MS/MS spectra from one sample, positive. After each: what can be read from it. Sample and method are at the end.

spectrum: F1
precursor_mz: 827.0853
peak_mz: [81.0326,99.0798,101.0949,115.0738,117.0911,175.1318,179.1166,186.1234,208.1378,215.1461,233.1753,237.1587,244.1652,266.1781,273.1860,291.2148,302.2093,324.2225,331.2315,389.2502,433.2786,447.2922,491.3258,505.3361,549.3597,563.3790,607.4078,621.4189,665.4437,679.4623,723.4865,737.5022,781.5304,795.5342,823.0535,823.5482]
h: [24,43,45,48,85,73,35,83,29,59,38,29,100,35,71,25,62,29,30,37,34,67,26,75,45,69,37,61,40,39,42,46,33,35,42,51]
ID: By mass alone: 117.0911 C6H13O2+. RT = 8.4 min

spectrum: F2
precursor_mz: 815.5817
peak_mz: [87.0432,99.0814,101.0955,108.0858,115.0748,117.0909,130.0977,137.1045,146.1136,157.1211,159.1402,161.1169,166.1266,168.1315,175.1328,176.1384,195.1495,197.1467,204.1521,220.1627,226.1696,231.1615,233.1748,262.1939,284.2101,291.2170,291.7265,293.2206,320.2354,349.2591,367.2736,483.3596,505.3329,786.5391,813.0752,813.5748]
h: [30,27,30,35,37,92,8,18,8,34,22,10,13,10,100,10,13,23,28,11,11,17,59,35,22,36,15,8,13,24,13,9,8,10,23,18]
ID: By mass alone: 161.1169 C8H17O3+, 117.0909 C6H13O2+, 87.0432 C4H7O2+. RT = 8.4 min

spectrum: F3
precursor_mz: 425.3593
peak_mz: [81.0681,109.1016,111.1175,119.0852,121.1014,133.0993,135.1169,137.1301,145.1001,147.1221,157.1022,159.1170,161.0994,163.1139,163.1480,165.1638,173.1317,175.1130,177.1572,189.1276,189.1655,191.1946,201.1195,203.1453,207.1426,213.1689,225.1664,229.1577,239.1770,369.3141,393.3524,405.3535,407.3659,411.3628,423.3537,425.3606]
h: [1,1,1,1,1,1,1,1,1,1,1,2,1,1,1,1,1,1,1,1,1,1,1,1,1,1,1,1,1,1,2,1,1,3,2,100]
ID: Ion formula C24H50NaO4+; adduct and structure open. This ion alone may not settle the call. RT = 8.4 min

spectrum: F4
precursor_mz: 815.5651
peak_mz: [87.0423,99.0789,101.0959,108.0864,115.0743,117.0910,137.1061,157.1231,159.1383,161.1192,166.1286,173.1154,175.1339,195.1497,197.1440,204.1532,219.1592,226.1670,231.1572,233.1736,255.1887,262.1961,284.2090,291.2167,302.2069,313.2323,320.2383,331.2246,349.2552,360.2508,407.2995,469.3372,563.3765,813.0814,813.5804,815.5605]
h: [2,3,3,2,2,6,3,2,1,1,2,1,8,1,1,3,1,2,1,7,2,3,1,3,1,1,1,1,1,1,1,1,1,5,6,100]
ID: By mass alone: 159.1383 C9H19O2+, 117.0910 C6H13O2+, 101.0959 C6H13O+. RT = 8.4 min

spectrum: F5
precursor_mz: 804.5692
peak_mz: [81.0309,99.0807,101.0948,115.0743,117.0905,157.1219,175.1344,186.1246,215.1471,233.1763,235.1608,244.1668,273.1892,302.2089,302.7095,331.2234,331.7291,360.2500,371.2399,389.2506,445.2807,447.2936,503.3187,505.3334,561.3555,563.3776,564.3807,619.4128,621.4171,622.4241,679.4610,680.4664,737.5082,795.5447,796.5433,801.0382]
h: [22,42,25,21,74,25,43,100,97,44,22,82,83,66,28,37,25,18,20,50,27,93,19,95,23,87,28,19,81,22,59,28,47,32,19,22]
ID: By mass alone: 157.1219 C9H17O2+, 99.0807 C6H11O+. RT = 8.5 min

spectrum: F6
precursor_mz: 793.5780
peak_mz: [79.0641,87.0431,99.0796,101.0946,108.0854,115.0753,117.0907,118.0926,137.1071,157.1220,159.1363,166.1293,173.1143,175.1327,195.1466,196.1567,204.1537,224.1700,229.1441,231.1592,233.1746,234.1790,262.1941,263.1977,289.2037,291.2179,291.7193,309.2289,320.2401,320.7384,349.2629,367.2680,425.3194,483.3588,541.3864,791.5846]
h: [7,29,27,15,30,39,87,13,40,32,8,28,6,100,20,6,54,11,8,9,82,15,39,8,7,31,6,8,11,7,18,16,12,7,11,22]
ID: By mass alone: 157.1220 C9H17O2+, 137.1071 C8H13N2+, 117.0907 C6H13O2+, 115.0753 C6H11O2+. RT = 8.5 min

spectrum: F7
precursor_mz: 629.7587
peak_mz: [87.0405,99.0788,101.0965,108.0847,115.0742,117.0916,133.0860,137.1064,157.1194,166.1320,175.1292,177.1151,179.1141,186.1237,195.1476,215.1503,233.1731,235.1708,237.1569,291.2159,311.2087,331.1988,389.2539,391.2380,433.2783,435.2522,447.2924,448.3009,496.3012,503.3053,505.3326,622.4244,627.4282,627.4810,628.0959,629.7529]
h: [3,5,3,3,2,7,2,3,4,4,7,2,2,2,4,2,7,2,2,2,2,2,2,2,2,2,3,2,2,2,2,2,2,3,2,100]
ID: By mass alone: 137.1064 C8H13N2+, 133.0860 C6H13O3+, 101.0965 C6H13O+. RT = 8.5 min

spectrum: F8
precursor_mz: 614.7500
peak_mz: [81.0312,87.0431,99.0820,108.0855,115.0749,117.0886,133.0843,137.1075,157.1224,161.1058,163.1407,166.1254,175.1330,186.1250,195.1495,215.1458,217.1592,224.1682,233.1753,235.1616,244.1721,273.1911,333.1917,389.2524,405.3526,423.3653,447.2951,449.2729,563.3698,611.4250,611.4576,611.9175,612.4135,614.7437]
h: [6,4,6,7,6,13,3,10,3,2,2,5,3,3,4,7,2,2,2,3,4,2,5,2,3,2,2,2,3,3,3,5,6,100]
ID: By mass alone: 157.1224 C9H17O2+, 137.1075 C8H13N2+. RT = 8.5 min

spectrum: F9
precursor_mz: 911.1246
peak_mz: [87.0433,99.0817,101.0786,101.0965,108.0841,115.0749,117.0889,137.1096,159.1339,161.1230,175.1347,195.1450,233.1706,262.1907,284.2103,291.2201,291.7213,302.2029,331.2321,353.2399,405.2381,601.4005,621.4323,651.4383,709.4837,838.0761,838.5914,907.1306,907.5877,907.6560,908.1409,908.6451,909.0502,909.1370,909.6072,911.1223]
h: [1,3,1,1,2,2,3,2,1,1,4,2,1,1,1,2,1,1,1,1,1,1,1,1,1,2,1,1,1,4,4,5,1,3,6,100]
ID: By mass alone: 101.0965 C6H13O+, 87.0433 C4H7O2+. RT = 8.5 min

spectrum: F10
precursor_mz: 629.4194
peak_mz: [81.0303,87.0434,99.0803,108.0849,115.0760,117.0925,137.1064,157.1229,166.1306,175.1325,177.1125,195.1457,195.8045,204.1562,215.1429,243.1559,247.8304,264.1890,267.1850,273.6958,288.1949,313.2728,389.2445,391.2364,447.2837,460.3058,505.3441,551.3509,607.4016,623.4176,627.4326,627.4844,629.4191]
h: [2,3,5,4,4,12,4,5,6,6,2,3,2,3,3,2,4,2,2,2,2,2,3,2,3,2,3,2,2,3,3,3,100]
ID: By mass alone: 137.1064 C8H13N2+, 99.0803 C6H11O+, 87.0434 C4H7O2+. RT = 8.5 min

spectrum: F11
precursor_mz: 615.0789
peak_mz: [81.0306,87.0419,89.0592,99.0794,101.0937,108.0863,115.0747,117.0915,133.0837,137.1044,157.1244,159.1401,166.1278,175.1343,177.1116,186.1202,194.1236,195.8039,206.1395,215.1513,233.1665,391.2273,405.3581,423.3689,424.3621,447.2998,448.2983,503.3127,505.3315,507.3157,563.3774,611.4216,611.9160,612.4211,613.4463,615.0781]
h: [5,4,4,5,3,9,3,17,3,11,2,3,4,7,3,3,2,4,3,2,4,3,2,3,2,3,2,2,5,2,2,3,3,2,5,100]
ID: By mass alone: 117.0915 C6H13O2+, 89.0592 C4H9O2+. RT = 8.5 min

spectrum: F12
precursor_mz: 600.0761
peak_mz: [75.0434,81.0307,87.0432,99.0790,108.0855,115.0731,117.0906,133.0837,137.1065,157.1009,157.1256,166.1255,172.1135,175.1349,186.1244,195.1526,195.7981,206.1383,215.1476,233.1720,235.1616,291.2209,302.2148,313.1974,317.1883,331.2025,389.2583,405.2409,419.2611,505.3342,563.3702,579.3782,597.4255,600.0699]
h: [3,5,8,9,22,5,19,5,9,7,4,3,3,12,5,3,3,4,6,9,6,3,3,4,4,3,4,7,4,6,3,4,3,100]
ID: By mass alone: 157.1009 C12H13+, 137.1065 C8H13N2+, 87.0432 C4H7O2+, 75.0434 C3H7O2+. RT = 8.5 min

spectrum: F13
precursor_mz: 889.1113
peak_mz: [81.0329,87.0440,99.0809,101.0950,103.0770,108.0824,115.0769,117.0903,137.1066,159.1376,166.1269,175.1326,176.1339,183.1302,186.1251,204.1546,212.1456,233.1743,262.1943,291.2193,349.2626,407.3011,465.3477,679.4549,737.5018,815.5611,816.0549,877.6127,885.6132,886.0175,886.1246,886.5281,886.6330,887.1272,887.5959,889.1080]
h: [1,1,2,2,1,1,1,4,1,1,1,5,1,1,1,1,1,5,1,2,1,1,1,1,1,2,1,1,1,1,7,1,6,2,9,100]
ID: By mass alone: 159.1376 C9H19O2+, 137.1066 C8H13N2+, 99.0809 C6H11O+, 87.0440 C4H7O2+. RT = 8.5 min

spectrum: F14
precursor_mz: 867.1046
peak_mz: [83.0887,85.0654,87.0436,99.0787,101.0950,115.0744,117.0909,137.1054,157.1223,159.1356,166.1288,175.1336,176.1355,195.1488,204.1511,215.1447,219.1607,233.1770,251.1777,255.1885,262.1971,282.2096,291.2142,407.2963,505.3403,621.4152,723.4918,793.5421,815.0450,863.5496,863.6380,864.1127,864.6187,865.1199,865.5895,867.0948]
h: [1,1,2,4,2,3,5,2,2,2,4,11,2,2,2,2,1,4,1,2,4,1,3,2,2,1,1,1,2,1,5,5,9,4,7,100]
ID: By mass alone: 157.1223 C9H17O2+, 117.0909 C6H13O2+, 87.0436 C4H7O2+, 85.0654 C5H9O+. RT = 8.5 min

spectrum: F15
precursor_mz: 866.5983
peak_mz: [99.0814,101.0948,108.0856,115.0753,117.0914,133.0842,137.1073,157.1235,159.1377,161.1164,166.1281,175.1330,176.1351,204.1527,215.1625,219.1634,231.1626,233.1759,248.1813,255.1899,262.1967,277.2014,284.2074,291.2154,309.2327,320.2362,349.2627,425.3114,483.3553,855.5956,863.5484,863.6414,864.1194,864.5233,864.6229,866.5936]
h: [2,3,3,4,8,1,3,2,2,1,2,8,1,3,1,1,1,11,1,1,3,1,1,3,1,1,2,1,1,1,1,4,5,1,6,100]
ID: By mass alone: 159.1377 C9H19O2+, 137.1073 C8H13N2+, 117.0914 C6H13O2+, 115.0753 C6H11O2+. RT = 8.5 min

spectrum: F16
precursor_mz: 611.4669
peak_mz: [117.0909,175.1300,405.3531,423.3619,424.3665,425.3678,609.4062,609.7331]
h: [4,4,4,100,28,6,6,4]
label: ["C6H13O2+",null,null,"C30H47O+ (loss of C9H16O4)",null,null,null,null]
ID: Best ion formula, uncertain: C39H63O5+. This scan alone may not settle the call. Estimated probability 0.82. RT = 8.5 min
